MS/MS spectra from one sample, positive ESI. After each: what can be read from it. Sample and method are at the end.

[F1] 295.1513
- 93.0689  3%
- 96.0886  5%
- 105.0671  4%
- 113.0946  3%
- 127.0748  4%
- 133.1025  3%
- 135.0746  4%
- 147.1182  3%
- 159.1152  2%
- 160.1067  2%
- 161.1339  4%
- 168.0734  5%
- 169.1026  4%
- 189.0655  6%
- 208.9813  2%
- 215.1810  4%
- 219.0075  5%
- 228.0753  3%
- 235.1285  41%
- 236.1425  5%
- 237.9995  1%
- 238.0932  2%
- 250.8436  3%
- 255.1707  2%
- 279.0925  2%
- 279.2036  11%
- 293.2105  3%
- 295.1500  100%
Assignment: Composition C14H24NaO5+; not identified further. A better scan would help confirm this. RT = 3.0 min

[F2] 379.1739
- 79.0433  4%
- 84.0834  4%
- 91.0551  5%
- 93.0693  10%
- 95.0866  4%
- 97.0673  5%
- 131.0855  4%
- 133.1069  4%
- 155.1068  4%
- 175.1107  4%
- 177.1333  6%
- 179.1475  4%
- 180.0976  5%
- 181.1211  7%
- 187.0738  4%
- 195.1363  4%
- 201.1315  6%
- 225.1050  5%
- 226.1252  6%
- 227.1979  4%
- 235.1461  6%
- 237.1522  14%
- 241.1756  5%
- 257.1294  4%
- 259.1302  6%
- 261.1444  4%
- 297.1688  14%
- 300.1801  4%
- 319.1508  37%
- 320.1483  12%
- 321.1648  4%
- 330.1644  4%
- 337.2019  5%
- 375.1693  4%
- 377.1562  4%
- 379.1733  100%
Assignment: Composition C18H28NaO7+; not identified further. A better scan would help confirm this. RT = 3.0 min

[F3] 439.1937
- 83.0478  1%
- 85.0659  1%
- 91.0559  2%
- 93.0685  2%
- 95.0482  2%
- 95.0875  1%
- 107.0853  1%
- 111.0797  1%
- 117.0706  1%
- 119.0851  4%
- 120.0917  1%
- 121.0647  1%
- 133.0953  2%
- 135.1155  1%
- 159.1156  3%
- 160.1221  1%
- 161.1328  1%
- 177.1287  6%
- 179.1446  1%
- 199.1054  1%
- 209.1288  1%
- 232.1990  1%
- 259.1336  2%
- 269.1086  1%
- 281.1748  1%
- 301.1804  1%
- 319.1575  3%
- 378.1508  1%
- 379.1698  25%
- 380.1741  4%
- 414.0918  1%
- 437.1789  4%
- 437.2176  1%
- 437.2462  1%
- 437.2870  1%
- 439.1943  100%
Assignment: Ion formula probably C20H32NaO9+. A better scan would help confirm this. RT = 3.0 min

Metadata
Organism or sample type: Homo sapiens
Mass spectrometer: maXis
Preparation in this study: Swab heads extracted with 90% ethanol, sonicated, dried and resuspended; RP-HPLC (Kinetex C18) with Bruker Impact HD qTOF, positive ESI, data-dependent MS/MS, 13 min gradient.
Material: feces (swab extract)
Method: RP C18 LC-MS/MS positive, maXis qTOF
Extract: 90% ethanol
Data set: AMG 500 antibiotics 09222016
